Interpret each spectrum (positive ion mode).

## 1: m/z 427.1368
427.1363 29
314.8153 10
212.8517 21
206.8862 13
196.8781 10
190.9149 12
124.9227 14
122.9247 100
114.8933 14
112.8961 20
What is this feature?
Composition C18H28KO9+; not identified further. Another ion of the same compound would help confirm this. Much of the strong signal is not assigned to this ion. Observed at 0.3 min.

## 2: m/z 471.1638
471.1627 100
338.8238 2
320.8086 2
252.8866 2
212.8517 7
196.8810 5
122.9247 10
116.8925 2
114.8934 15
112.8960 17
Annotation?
Best ion formula, uncertain: C20H32KO10+. Another ion of the same compound would help confirm this. Observed at 0.3 min.

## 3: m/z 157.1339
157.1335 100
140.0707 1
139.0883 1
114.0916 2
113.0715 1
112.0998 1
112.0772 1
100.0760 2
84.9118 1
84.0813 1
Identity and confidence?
Best ion formula, uncertain: C8H17N2O+. Observed at 0.3 min.
Peaks: 84.0813 C5H10N+ (C3H7NO lost); 100.0760 C5H10NO+ (C3H7N lost); 112.0772 C6H10NO+ (C2H7N lost); 113.0715 C5H9N2O+ (C3H8 lost); 114.0916 C6H12NO+ (C2H5N lost); 157.1335 C8H17N2O+ precursor

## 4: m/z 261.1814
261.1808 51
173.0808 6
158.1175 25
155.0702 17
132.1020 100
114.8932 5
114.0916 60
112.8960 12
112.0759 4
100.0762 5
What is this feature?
Best ion formula, uncertain: C12H25N2O4+. Observed at 0.3 min.
Peaks: 100.0762 C5H10NO+; 114.0916 C6H12NO+; 132.1020 C6H14NO2+; 158.1175 C8H16NO2+; 261.1808 C12H25N2O4+ precursor

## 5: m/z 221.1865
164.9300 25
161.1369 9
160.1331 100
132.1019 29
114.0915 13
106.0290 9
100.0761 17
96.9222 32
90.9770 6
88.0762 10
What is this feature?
C10H25N2O3+; most likely C10H24N2O3 as [M+H]+. No structure assigned. Observed at 0.3 min.
Peaks: 88.0762 C4H10NO+; 100.0761 C5H10NO+; 114.0915 C6H12NO+; 132.1019 C6H14NO2+ (C4H11NO lost); 160.1331 C8H18NO2+ (C2H7NO lost)

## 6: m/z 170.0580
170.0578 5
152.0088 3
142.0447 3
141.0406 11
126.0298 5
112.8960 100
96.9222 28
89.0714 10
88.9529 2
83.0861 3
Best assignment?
Best ion formula, uncertain: C9H9NNaO+. Another ion of the same compound would help confirm this. Much of the strong signal is not assigned to this ion. Observed at 0.3 min.

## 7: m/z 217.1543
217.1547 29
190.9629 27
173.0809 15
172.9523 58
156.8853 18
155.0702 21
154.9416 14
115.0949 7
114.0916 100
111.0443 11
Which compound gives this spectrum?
Best ion formula, uncertain: C10H21N2O3+. This scan alone may not settle the call. Observed at 0.3 min.

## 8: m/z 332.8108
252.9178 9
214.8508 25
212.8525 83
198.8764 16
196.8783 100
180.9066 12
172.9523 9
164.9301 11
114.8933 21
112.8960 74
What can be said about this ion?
Reads as inorganic or metal-containing ion. Observed at 0.3 min.

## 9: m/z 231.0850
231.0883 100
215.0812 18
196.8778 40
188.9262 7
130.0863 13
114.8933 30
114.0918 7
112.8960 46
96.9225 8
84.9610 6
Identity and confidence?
Best ion formula, uncertain: C9H12N4NaO2+. Another ion of the same compound would help confirm this. Observed at 0.4 min.

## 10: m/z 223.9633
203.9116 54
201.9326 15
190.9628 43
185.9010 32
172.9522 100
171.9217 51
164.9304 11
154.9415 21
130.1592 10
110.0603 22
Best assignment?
Reads as inorganic or metal-containing ion. Observed at 0.4 min.

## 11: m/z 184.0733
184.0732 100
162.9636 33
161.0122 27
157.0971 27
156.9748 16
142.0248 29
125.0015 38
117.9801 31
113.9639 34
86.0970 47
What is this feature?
Best ion formula, uncertain: C5H15NO4P+. Much of the strong signal is not assigned to this ion. Observed at 0.4 min.

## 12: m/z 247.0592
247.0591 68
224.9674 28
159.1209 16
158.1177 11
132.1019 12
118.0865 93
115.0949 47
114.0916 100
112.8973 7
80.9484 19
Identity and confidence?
Small ions: 118.0865 C5H12NO2+. Observed at 0.4 min.

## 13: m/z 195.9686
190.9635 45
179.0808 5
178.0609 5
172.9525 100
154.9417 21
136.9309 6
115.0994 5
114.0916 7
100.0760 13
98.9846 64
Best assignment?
Reads as inorganic or metal-containing ion. Observed at 0.4 min.

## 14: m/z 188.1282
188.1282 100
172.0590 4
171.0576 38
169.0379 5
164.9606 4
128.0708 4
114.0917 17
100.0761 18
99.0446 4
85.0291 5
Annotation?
Best ion formula, uncertain: C9H18NO3+. Observed at 0.4 min.

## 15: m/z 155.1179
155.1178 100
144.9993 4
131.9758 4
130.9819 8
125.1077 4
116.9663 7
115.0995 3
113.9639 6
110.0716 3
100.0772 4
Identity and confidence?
C8H15N2O+; most likely C8H14N2O as [M+H]+. No structure assigned. Observed at 0.4 min.

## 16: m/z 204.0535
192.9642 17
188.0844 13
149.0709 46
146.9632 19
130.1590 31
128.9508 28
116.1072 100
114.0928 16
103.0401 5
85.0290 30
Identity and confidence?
Best ion formula, uncertain: C8H11KN3O+. Another ion of the same compound would help confirm this. Much of the strong signal is not assigned to this ion. Observed at 0.5 min.

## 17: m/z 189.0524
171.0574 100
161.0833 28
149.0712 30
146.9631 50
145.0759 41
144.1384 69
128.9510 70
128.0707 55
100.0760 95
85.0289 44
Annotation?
Best ion formula, uncertain: C11H9O3+. May be an in-source fragment. Much of the strong signal is not assigned to this ion. Observed at 0.5 min.

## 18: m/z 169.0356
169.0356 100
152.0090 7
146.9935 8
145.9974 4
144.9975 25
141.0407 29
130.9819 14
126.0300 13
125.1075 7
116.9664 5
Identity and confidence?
[M+H]+ of C5H4N4O3; a weak lead is Uric acid, O=c1[nH]c(=O)c2[nH]c(O)nc2[nH]1 or something close to it. Observed at 0.5 min.

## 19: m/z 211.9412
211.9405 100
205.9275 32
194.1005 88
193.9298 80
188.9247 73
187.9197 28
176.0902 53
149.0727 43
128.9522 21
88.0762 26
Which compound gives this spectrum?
Probably not a sample metabolite as such: iron adduct ion, FeC3H7NO4Cl+. This scan alone may not settle the call. Observed at 0.5 min.

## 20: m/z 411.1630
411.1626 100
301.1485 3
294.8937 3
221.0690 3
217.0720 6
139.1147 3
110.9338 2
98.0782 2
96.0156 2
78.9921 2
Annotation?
Composition C18H28NaO9+; not identified further. Another ion of the same compound would help confirm this. Observed at 0.5 min.

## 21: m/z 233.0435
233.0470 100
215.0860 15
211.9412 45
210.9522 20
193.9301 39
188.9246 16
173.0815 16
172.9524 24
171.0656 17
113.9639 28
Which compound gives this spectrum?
Reads as inorganic or metal-containing ion. This scan alone may not settle the call. Observed at 0.5 min.

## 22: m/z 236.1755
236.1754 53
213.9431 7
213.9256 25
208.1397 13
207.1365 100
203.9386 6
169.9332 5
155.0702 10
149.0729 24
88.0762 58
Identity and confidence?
Small ions: 88.0762 C4H10NO+. Tentative formulas, best first: C13H22N3O+ (score 0.14, explains 45%). Observed at 0.6 min.

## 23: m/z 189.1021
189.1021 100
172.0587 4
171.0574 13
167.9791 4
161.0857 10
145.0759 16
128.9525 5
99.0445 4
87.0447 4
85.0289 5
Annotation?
C11H13N2O+; most likely C11H12N2O as [M+H]+. No structure assigned. Observed at 0.6 min.

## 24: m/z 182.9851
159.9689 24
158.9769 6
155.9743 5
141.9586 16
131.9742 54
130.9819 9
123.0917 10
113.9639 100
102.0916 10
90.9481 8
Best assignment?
Reads as inorganic or metal-containing ion. Observed at 0.6 min.

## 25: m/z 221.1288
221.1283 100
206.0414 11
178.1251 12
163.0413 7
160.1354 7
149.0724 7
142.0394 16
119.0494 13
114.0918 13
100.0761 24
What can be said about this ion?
Best ion formula, uncertain: C12H17N2O2+. Observed at 0.6 min.
Peaks: 100.0761 C5H10NO+; 114.0918 C6H12NO+; 119.0494 C8H7O+; 149.0724 C8H9N2O+ (C4H8O lost); 178.1251 C11H16NO+ (HNCO lost); 221.1283 C12H17N2O2+ precursor

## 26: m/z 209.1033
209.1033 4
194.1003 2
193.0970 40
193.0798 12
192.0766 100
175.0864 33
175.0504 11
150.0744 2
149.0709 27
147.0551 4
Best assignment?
C9H13N4O2+; most likely C9H12N4O2 as [M+H]+. No structure assigned. Observed at 0.6 min.
Structure candidates for C9H12N4O2 [M+H]+, most likely first: [3-(carbamoylamino)-4-methylphenyl]urea, Cc1ccc(NC(N)=O)cc1NC(N)=O, p=0.41; [3-(carbamoylamino)-2-methylphenyl]urea, Cc1c(NC(N)=O)cccc1NC(N)=O, p=0.03; not listed, p=0.56
Peaks: 149.0709 C8H9N2O+ (CH4N2O lost); 192.0766 C9H10N3O2+ (NH3 lost); 209.1033 C9H13N4O2+ precursor

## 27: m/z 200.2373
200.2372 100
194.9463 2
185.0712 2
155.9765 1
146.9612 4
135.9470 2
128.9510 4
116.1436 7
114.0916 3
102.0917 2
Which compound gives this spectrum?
Best ion formula, uncertain: C13H30N+. This scan alone may not settle the call. Observed at 0.6 min.

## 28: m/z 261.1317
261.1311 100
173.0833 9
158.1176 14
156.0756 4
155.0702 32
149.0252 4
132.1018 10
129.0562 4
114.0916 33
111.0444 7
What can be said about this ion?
Best ion formula, uncertain: C10H22NaO6+. Another ion of the same compound would help confirm this. Observed at 0.6 min.

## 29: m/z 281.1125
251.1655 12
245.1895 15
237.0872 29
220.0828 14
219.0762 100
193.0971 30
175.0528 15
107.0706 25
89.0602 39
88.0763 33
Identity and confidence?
Best ion formula, uncertain: C13H17N2O5+. This scan alone may not settle the call. Observed at 0.6 min.
Structure candidates for C13H18N2O6 [M+H-H2O]+, most likely first: Cc1ccc(NC(=O)OCCO)cc1NC(=O)OCCO, p=0.16; not listed, p=0.84
Peaks: 88.0763 C4H10NO+; 89.0602 C4H9O2+; 107.0706 C4H11O3+; 175.0528 C9H7N2O2+; 193.0971 C10H13N2O2+ (C3H4O3 lost); 219.0762 C11H11N2O3+ (C2H6O2 lost); 237.0872 C11H13N2O4+ (C2H4O lost)

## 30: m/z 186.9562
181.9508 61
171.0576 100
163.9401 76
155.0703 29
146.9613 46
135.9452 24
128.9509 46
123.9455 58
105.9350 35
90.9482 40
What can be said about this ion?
Reads as inorganic or metal-containing ion. Observed at 0.6 min.

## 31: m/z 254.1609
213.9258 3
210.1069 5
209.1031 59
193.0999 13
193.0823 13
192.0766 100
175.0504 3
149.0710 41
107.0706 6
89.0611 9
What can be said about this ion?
Precursor loses C2H7N to 209.1031. Small ions: 89.0611 C4H9O2+. Observed at 0.7 min.

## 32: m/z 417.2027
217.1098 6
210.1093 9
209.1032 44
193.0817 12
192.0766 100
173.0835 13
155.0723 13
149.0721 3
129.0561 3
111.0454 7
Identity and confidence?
Best ion formula, uncertain: C18H25N8O4+. Another ion of the same compound would help confirm this. Observed at 0.7 min.
Peaks: 111.0454 C6H7O2+; 192.0766 C9H10N3O2+; 209.1032 C9H13N4O2+; 217.1098 C11H13N4O+

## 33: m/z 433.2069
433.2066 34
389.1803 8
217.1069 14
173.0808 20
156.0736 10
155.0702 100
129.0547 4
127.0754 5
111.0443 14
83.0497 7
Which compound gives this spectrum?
Tentatively 1,4,7,14,17,20-hexaoxacyclohexacosane-8,13,21,26-tetrone, O=C1CCCCC(=O)OCCOCCOC(=O)CCCCC(=O)OCCOCCO1 (C20H32O10, [M+H]+). Observed at 0.7 min.
Structure candidates for C20H32O10 [M+H]+, most likely first: 1,4,7,14,17,20-hexaoxacyclohexacosane-8,13,21,26-tetrone, O=C1CCCCC(=O)OCCOCCOC(=O)CCCCC(=O)OCCOCCO1, p=0.67; not listed, p=0.33
Peaks: 83.0497 C5H7O+; 111.0443 C6H7O2+; 127.0754 C7H11O2+; 129.0547 C6H9O3+; 217.1069 C10H17O5+; 389.1803 C18H29O9+ (C2H4O lost); 433.2066 C20H33O10+ precursor

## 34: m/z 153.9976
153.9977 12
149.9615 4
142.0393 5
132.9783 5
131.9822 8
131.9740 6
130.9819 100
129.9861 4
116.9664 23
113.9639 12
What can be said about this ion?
Reads as inorganic or metal-containing ion. Observed at 0.7 min.

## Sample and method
Organism or sample type: Homo sapiens
MS platform: Q Exactive
Study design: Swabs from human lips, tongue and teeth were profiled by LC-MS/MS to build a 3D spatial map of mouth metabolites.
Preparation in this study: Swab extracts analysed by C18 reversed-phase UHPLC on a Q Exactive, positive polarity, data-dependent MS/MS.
Method: C18 RP-UHPLC, Q Exactive, positive mode
Material: mouth swab
Project: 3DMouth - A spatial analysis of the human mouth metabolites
